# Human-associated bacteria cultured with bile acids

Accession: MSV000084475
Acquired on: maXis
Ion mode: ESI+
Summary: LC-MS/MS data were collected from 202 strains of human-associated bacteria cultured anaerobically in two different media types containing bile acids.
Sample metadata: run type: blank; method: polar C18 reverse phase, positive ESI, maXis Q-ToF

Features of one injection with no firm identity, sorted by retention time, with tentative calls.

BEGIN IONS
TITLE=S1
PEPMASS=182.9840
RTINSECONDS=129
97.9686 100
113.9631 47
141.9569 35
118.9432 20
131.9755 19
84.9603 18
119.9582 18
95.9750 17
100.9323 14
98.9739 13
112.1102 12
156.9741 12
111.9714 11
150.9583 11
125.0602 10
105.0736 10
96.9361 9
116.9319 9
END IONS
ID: Likely inorganic or metal-containing ion. Confidence 0.65.

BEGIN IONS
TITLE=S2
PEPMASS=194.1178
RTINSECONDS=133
107.0501 100 C7H7O+ (loss of C4H9NO)
135.0443 96 C8H7O2+ (loss of C3H9N)
136.0473 16
136.9547 5
154.9433 5
END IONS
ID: The ion is C11H16NO2+. A better scan would help confirm this. Confidence 0.97.

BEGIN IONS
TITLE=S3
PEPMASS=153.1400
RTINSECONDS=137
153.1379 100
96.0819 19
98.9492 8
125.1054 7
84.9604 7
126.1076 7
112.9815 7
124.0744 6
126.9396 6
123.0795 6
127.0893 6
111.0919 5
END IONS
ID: Losses from the precursor: C3H6 to 111.0919. Small ions: 111.0919 C6H11N2+.

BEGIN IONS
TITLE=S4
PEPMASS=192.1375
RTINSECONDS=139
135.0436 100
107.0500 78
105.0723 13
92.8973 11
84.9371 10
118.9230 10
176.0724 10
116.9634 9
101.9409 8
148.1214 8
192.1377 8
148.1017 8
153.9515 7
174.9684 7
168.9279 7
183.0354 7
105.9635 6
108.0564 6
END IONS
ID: Tentative composition C12H18NO+. Much of the strong signal is not assigned to this ion.

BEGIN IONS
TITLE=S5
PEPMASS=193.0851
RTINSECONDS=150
135.0444 100 C8H7O2+ (loss of C3H6O)
107.0493 47 C7H7O+ (loss of C4H6O2)
88.0122 13
169.0961 11
134.0870 10
86.9501 9
135.0722 9
94.0298 9
105.9722 9
150.0111 9
89.0399 8
142.9991 8
185.0152 8
77.0393 8 C6H5+
112.9932 7
116.9820 7
164.9841 7
162.9681 7
END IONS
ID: C11H13O3+; most likely C11H12O3 as [M+H]+. No structure assigned. A better scan would help confirm this. Confidence 0.79.
Possible structures for C11H12O3 [M+H]+ (probability): 0.21 Piperonyl acetone, CC(=O)CCc1ccc2c(c1)OCO2 | 0.07 2,2-dimethyl-4H-1,3-benzodioxine-6-carbaldehyde, CC1(C)OCc2cc(C=O)ccc2O1 | 0.72 not listed

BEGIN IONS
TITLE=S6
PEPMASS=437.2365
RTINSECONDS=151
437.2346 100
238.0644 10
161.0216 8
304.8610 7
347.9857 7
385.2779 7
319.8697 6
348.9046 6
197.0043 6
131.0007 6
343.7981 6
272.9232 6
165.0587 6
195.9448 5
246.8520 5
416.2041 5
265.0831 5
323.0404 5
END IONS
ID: The ion is C19H34N4NaO6+. This ion alone may not settle the call.

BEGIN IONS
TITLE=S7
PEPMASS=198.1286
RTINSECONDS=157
91.0550 100 C7H7+
148.0350 11
176.9791 11
137.0220 10
158.9752 8
100.0799 8
141.9312 7
182.1048 7
178.9331 7
98.0592 7
121.0009 6
138.9513 6
191.0069 6
82.0276 6
113.9888 6
138.0640 6
155.0002 6
194.9892 6
END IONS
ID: The ion is C14H16N+. A better scan would help confirm this. Confidence 0.97.

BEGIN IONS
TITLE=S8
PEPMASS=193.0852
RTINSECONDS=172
135.0441 100 C8H7O2+ (loss of C3H6O)
107.0496 29 C7H7O+ (loss of C4H6O2)
150.0160 11
86.9544 10
133.0687 9
136.0889 9
97.9682 8
98.0592 8
118.0416 8
80.9911 8
88.9523 7
105.0354 7
148.0153 7
186.9388 7
79.0534 6 C6H7+
133.1028 6
108.0524 6
151.9396 6
END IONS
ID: C11H13O3+; most likely C11H12O3 as [M+H]+. No structure assigned. Confidence 0.77.
Possible structures for C11H12O3 [M+H]+ (probability): 0.30 Piperonyl acetone, CC(=O)CCc1ccc2c(c1)OCO2 | 0.16 Helional, CC(C=O)Cc1ccc2c(c1)OCO2 | 0.54 not listed

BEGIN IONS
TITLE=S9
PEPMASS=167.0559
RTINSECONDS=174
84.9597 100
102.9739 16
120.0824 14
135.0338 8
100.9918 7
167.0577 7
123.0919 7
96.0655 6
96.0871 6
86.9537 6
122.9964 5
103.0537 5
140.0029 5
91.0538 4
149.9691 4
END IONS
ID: Small ions: 103.0537 C8H7+.

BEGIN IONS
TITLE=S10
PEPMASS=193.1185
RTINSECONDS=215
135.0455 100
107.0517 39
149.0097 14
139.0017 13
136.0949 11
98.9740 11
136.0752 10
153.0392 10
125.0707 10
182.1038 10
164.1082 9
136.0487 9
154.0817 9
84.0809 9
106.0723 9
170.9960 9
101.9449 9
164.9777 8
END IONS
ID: Small ions: 84.0809 C5H10N+.

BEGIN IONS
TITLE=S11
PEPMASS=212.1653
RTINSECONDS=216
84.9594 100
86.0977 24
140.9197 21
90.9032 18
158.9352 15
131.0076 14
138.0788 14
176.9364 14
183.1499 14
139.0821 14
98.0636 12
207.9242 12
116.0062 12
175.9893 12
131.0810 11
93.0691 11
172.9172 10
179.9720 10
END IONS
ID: Small ions: 93.0691 C7H9+.

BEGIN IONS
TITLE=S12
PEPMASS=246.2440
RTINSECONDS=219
246.2436 100 C14H32NO2+ (precursor)
228.2330 28 C14H30NO+ (loss of H2O)
88.0759 17
106.0867 15
102.0907 7
203.2247 3
165.0730 3
205.0288 3
184.2096 3
170.1954 2
105.0682 2
179.9721 2
160.9009 2
171.0365 2
154.0737 2
120.0794 2
89.0833 2
165.9719 2
END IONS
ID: The ion is C14H32NO2+. A better scan would help confirm this. Confidence 0.97.

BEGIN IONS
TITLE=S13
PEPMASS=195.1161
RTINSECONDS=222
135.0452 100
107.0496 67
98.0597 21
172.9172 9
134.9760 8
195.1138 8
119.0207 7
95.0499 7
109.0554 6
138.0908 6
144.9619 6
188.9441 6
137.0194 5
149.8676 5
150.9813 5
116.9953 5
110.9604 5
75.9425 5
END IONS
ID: No confident match or formula.

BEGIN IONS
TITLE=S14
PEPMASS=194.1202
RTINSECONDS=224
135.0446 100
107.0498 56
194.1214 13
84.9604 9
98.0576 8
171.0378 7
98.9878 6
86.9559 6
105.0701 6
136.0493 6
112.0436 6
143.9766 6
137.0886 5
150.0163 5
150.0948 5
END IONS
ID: Small ions: 107.0498 C7H7O+.

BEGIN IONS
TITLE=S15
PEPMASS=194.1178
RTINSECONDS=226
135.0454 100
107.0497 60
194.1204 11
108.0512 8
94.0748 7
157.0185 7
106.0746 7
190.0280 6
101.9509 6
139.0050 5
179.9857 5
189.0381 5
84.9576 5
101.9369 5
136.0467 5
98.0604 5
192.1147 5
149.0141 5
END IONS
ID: The ion is C11H16NO2+. A better scan would help confirm this.

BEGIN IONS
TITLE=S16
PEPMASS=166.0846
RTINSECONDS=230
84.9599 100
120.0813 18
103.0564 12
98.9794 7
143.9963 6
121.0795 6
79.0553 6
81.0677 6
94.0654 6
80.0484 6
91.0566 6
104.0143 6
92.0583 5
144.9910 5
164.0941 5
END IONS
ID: Small ions: 94.0654 C6H8N+.

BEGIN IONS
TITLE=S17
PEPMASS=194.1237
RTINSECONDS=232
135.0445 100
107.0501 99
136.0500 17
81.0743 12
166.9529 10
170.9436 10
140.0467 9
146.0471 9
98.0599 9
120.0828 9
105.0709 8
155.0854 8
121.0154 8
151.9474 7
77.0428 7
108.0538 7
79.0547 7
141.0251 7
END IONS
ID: No confident match or formula.

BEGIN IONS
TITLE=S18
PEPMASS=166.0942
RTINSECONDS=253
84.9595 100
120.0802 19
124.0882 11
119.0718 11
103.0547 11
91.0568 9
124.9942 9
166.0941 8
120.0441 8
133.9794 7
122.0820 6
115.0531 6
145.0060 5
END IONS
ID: Small ions: 122.0820 C4H12NO3+.

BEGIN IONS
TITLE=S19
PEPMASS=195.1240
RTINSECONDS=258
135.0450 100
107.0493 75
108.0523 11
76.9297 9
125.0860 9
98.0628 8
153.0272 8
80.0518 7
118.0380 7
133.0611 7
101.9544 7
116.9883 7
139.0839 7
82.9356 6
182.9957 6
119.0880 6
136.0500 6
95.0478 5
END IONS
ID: Unknown.

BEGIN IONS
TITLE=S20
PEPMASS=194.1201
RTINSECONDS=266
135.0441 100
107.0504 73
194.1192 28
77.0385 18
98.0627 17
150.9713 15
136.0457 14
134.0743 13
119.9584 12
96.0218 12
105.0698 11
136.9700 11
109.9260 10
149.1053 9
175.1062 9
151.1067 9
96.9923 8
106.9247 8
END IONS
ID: Unknown.

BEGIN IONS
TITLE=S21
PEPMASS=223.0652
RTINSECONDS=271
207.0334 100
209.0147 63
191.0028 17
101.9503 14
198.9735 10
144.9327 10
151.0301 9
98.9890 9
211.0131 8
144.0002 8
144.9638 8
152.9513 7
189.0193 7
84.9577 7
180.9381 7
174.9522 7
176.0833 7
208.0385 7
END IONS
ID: Tentative composition C9H19S3+. A better scan would help confirm this. Much of the strong signal is not assigned to this ion.

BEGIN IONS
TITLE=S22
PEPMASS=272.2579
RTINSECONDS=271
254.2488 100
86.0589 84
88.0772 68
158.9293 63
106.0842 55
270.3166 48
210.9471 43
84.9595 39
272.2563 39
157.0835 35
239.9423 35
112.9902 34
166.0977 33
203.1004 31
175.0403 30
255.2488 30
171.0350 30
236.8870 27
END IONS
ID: The ion is C16H34NO2+. Much of the strong signal is not assigned to this ion.

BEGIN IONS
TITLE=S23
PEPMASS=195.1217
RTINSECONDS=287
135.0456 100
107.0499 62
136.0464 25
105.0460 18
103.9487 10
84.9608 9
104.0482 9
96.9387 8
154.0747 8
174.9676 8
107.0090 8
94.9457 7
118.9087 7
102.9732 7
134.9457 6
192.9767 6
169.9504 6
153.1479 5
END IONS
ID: Tentative composition C11H16NO2+. What was isolated is the M+1 isotope of that ion.

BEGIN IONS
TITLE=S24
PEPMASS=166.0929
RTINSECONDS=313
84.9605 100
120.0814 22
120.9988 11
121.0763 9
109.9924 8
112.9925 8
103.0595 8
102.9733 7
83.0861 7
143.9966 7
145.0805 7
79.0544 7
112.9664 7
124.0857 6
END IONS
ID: Unknown.

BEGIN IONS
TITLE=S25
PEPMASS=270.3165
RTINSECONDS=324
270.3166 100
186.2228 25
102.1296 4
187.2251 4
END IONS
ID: The ion is C18H40N+. A better scan would help confirm this.
